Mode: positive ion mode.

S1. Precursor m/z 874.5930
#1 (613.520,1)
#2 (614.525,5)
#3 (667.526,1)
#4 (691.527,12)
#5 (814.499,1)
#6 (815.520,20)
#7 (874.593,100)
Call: Likely the lipid PC 40:5;O (C48H86NO9P, [M+Na]+). It comes off at 5.5 min.
Assigned peaks: 815.520: C45H77NaO9P+ (loss of C3H9N); 874.593: precursor

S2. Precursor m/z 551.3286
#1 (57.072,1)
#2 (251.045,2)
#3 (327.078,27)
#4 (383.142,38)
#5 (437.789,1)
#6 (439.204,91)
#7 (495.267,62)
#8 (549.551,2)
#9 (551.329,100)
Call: Tentatively bis(2,4-ditert-butylphenyl) phenyl phosphate, CC(C)(C)c1ccc(OP(=O)(Oc2ccccc2)Oc2ccc(C(C)(C)C)cc2C(C)(C)C)c(C(C)(C)C)c1 (C34H47O4P, [M+H]+). It comes off at 5.7 min.
Possible structures for C34H47O4P [M+H]+ (probability): bis(2,4-ditert-butylphenyl) phenyl phosphate, CC(C)(C)c1ccc(OP(=O)(Oc2ccccc2)Oc2ccc(C(C)(C)C)cc2C(C)(C)C)c(C(C)(C)C)c1: 0.55; other: 0.45
Assigned peaks: 327.078: C18H16O4P+; 383.142: C22H24O4P+; 439.204: C26H32O4P+; 495.267: C30H40O4P+ (loss of C4H8); 551.329: precursor

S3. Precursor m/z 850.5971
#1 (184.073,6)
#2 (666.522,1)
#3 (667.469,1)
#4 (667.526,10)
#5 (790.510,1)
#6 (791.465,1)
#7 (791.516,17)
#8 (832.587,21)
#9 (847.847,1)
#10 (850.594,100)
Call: Likely the lipid PC 40:6;O (C48H84NO9P, [M+H]+). This ion alone may not settle the call. It comes off at 5.5 min.
Assigned peaks: 184.073: C5H15NO4P+; 791.516: C45H76O9P+ (loss of C3H9N); 832.587: C48H83NO8P+ (loss of H2O); 850.594: precursor

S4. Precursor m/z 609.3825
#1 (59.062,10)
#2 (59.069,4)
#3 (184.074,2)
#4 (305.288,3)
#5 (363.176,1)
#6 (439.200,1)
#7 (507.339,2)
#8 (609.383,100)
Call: Best ion formula, uncertain: C36H54N2O4P+. This ion alone may not settle the call. It comes off at 5.7 min.

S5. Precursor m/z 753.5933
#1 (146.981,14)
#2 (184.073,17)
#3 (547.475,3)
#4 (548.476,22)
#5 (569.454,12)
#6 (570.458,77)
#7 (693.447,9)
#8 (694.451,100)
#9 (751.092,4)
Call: Best ion formula, uncertain: C43H82N2O6P+. It comes off at 5.7 min.

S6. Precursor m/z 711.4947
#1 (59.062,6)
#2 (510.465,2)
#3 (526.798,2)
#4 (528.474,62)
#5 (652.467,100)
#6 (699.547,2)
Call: Best ion formula, uncertain: C40H72O8P+. This ion alone may not settle the call. It comes off at 5.5 min.

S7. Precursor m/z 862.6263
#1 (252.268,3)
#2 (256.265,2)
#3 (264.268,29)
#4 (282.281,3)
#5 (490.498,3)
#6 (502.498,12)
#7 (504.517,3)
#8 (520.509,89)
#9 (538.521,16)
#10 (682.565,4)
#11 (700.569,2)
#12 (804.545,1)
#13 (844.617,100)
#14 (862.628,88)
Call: Tentatively the lipid Hex2Cer 34:1;O2 (C46H87NO13, [M+H]+). It comes off at 5.9 min.
Assigned peaks: 264.268: C18H34N+; 502.498: C34H64NO+; 520.509: C34H66NO2+; 538.521: C34H68NO3+; 682.565: C40H76NO7+; 844.617: C46H86NO12+ (loss of H2O); 862.628: precursor

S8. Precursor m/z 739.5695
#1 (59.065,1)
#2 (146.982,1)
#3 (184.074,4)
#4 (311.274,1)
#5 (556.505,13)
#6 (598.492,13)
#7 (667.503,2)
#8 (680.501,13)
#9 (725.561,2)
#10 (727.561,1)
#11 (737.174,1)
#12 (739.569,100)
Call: Likely the lipid SM 35:1;O2 (C40H81N2O6P, [M+Na]+). It comes off at 5.9 min.
Assigned peaks: 146.982: C2H5NaO4P+; 184.074: C12H10NO+; 311.274: C23H35+; 667.503: C37H73NaO6P+ (loss of C3H8N2); 680.501: C37H72NNaO6P+ (loss of C3H9N); 739.569: precursor

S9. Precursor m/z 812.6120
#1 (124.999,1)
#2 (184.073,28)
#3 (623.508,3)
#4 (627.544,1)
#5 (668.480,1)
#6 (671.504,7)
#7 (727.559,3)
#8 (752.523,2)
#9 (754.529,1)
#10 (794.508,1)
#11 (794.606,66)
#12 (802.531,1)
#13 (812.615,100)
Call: Best ion formula, uncertain: C46H85NO8P+. The selected precursor is its M+2 isotope peak. It comes off at 5.8 min.

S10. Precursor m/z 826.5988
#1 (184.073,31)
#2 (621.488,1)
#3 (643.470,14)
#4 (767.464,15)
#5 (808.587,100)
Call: Ion C46H85NO9P+, likely [M+H]+ of C46H84NO9P; structure open. A better scan would help confirm this. It comes off at 5.7 min.
Assigned peaks: 184.073: C5H15NO4P+; 643.470: C36H68O7P+; 808.587: C46H83NO8P+ (loss of H2O)

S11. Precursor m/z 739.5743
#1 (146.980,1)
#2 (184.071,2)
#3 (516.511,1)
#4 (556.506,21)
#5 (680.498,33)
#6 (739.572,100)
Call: Likely the lipid SM 35:1;O2 (C40H81N2O6P, [M+Na]+). It comes off at 6.3 min.
Assigned peaks: 680.498: C37H72NNaO6P+ (loss of C3H9N); 739.572: precursor

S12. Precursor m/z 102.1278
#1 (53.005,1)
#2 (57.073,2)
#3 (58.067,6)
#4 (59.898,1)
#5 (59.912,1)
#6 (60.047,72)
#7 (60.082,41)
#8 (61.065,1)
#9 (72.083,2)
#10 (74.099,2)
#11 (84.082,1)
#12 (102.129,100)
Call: Best ion formula, uncertain: C6H16N+. It comes off at 5.6 min.

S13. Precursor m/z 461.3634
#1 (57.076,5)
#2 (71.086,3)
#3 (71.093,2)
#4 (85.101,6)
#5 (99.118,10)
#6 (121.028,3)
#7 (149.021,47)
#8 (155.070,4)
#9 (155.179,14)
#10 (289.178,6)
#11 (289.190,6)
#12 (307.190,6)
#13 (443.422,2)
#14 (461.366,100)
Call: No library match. Formula: undetermined. By mass alone: 155.179 C11H23+, 85.101 C6H13+, 71.086 C5H11+. It comes off at 5.8 min.

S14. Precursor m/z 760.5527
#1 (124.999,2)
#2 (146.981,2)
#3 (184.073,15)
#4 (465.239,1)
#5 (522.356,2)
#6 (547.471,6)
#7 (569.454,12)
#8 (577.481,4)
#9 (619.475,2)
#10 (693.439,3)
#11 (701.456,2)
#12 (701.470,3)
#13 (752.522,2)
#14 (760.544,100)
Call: Ion C41H79NO9P+, likely [M+H]+ of C41H78NO9P; structure open. It comes off at 5.8 min.
Assigned peaks: 124.999: C2H6O4P+; 184.073: C5H15NO4P+; 522.356: C26H53NO7P+; 547.471: C35H63O4+; 569.454: C30H66O7P+; 577.481: C36H65O5+; 701.470: C38H70O9P+ (loss of C3H9N); 760.544: precursor

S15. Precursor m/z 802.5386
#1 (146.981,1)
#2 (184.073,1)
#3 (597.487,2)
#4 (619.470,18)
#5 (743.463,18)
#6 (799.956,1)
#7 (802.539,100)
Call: Likely the lipid PC 36:5 (C44H78NO8P, [M+Na]+). It comes off at 6.0 min.
Assigned peaks: 146.981: C2H5NaO4P+; 743.463: C41H69NaO8P+ (loss of C3H9N); 802.539: precursor

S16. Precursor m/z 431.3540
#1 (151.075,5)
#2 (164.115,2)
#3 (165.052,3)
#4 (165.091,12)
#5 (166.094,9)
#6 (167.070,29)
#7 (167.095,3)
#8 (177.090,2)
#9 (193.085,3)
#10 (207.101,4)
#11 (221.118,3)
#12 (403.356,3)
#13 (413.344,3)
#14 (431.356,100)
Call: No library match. Formula: undetermined. Neutral losses: CO to 403.356. It comes off at 5.5 min.

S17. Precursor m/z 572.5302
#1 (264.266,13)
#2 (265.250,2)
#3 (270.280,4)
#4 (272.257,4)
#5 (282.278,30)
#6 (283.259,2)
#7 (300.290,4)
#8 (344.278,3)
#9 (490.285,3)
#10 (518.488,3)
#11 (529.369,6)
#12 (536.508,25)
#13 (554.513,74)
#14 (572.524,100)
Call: Ion C34H70NO5+, likely [M+H]+ of C34H69NO5; structure open. It comes off at 5.7 min.
Assigned peaks: 264.266: C18H34N+; 270.280: C17H36NO+; 272.257: C16H34NO2+; 282.278: C18H36NO+; 300.290: C18H38NO2+; 518.488: C34H64NO2+ (loss of 3 H2O); 554.513: C34H68NO4+ (loss of H2O); 572.524: precursor

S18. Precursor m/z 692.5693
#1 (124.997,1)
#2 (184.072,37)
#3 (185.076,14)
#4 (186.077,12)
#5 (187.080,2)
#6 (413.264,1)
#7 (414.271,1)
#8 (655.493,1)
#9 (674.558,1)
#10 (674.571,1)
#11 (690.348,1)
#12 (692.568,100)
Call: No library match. Tentative formulas, best first: C37H79N3O6P+ 0.27. It comes off at 5.6 min.

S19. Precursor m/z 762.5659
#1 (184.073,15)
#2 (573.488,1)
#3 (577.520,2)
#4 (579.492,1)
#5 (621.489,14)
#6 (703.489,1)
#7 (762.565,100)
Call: Tentatively the lipid PS O-35:1 (C41H80NO9P, [M+H]+). It comes off at 5.8 min.
Assigned peaks: 184.073: C5H15NO4P+; 577.520: C37H69O4+; 703.489: C38H72O9P+ (loss of C3H9N); 762.565: precursor

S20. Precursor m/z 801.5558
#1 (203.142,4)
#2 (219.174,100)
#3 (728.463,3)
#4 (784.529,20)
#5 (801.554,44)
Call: Tentatively Irganox 3114, CC(C)(C)c1cc(Cn2c(=O)n(Cc3cc(C(C)(C)C)c(O)c(C(C)(C)C)c3)c(=O)n(Cc3cc(C(C)(C)C)c(O)c(C(C)(C)C)c3)c2=O)cc(C(C)(C)C)c1O (C48H69N3O6, [M+NH4]+). It comes off at 5.7 min.
Possible structures for C48H69N3O6 [M+NH4]+ (probability): Irganox 3114, CC(C)(C)c1cc(Cn2c(=O)n(Cc3cc(C(C)(C)C)c(O)c(C(C)(C)C)c3)c(=O)n(Cc3cc(C(C)(C)C)c(O)c(C(C)(C)C)c3)c2=O)cc(C(C)(C)C)c1O: 0.65; other: 0.35
Assigned peaks: 203.142: C14H19O+; 219.174: C15H23O+; 784.529: C48H70N3O6+ (loss of NH3); 801.554: precursor

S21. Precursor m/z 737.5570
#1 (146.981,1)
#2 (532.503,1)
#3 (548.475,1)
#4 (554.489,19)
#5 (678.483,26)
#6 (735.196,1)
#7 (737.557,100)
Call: Ion C40H79N2NaO6P+, likely [M+Na]+ of C40H79N2O6P; structure open. It comes off at 5.8 min.
Assigned peaks: 678.483: C37H70NNaO6P+ (loss of C3H9N); 737.557: precursor

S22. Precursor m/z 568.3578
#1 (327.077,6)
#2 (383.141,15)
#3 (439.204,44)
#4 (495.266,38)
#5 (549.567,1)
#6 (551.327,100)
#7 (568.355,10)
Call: Ion C34H51NO4P+, likely [M+NH4]+ of C34H47O4P; structure open. It comes off at 5.7 min.
Possible structures for C34H47O4P [M+NH4]+ (probability): bis(2,4-ditert-butylphenyl) phenyl phosphate, CC(C)(C)c1ccc(OP(=O)(Oc2ccccc2)Oc2ccc(C(C)(C)C)cc2C(C)(C)C)c(C(C)(C)C)c1: 0.22; CC(C)(C)c1ccc(OP(=O)(Oc2ccc(C(C)(C)C)cc2)Oc2ccc(C(C)(C)C)cc2C(C)(C)C)cc1 (in silico): 0.12; other: 0.66
Assigned peaks: 327.077: C18H16O4P+; 383.141: C22H24O4P+; 439.204: C26H32O4P+; 495.266: C30H40O4P+ (loss of C4H11N); 551.327: C34H48O4P+ (loss of NH3); 568.355: precursor

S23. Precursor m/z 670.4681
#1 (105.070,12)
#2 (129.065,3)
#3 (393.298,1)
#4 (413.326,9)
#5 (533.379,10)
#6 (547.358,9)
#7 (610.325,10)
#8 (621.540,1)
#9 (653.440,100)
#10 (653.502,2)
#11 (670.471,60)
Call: Tentatively CCCCCCCCCCCCCCCCCC(=O)OCC(O)C1OC(c2ccc(C)cc2)OC2COC(c3ccc(C)cc3)OC21 or a related isomer (C40H60O7, [M+NH4]+). It comes off at 5.8 min.
Possible structures for C40H60O7 [M+NH4]+ (probability): CCCCCCCCCCCCCCCCCC(=O)OCC(O)C1OC(c2ccc(C)cc2)OC2COC(c3ccc(C)cc3)OC21: 0.59; other: 0.41
Assigned peaks: 105.070: C8H9+; 413.326: C24H45O5+; 533.379: C32H53O6+; 547.358: C32H51O7+; 653.440: C40H61O7+ (loss of NH3); 670.471: precursor

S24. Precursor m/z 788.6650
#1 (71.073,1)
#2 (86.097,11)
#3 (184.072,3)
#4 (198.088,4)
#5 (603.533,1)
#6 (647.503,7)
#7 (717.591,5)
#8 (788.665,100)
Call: Tentatively the lipid SM 39:2;O2 (C44H87N2O6P, [M+NH4]+). It comes off at 5.9 min.
Assigned peaks: 86.097: C5H12N+; 717.591: C40H82N2O6P+ (loss of C4H9N); 788.665: precursor

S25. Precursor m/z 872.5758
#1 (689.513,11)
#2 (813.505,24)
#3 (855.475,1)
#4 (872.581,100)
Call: Likely the lipid PC 40:6;O (C48H84NO9P, [M+Na]+). It comes off at 5.5 min.
Assigned peaks: 813.505: C45H75NaO9P+ (loss of C3H9N); 872.581: precursor

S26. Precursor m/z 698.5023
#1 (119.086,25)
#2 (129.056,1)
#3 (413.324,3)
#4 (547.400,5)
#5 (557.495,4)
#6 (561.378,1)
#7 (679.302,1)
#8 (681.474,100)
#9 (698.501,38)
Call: Best ion formula, uncertain: C42H68NO7+. It comes off at 6.2 min.
Possible structures for C42H64O7 [M+NH4]+ (probability): CCCCCCCCCCCCCCCCCC(=O)OCC(O)C1OC(c2ccc(C)c(C)c2)OC2COC(c3ccc(C)c(C)c3)OC21: 0.14; other: 0.86
Assigned peaks: 119.086: C9H11+; 681.474: C42H65O7+ (loss of NH3); 698.501: precursor

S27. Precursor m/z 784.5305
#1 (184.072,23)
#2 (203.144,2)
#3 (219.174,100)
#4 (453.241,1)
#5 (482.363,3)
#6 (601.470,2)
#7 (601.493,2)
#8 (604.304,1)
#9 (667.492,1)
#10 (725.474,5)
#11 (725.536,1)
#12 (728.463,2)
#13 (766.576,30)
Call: Ion C48H70N3O6+, likely [M+H]+ of C48H69N3O6; structure open. It comes off at 5.7 min.
Possible structures for C48H69N3O6 [M+H]+ (probability): Irganox 3114, CC(C)(C)c1cc(Cn2c(=O)n(Cc3cc(C(C)(C)C)c(O)c(C(C)(C)C)c3)c(=O)n(Cc3cc(C(C)(C)C)c(O)c(C(C)(C)C)c3)c2=O)cc(C(C)(C)C)c1O: 0.30; other: 0.70
Assigned peaks: 184.072: C7H10N3O3+; 219.174: C15H23O+; 725.474: C47H65O6+ (loss of CH5N3)

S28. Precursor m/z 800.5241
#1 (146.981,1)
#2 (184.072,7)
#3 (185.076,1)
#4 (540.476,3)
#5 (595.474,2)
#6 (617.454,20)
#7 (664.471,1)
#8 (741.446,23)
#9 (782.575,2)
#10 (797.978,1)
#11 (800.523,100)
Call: Tentatively the lipid PC 36:6 (C44H76NO8P, [M+Na]+). It comes off at 5.5 min.
Assigned peaks: 146.981: C2H5NaO4P+; 741.446: C41H67NaO8P+ (loss of C3H9N); 800.523: precursor

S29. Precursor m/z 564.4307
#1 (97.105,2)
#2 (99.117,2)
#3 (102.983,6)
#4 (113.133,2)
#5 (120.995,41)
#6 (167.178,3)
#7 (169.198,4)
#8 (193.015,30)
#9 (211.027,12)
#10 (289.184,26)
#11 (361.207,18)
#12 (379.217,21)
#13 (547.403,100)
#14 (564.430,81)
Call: Tentatively Propanoic acid, 3,3'-sulfonylbis-, didodecyl ester, CCCCCCCCCCCCOC(=O)CCS(=O)(=O)CCC(=O)OCCCCCCCCCCCC or a related isomer (C30H58O6S, [M+NH4]+). It comes off at 5.9 min.
Possible structures for C30H58O6S [M+NH4]+ (probability): Propanoic acid, 3,3'-sulfonylbis-, didodecyl ester, CCCCCCCCCCCCOC(=O)CCS(=O)(=O)CCC(=O)OCCCCCCCCCCCC: 0.61; other: 0.39
Assigned peaks: 120.995: C3H5O3S+; 193.015: C6H9O5S+; 211.027: C6H11O6S+; 289.184: C15H29O3S+; 379.217: C18H35O6S+; 547.403: C30H59O6S+ (loss of NH3); 564.430: precursor

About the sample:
Run type: pooled QC
Project: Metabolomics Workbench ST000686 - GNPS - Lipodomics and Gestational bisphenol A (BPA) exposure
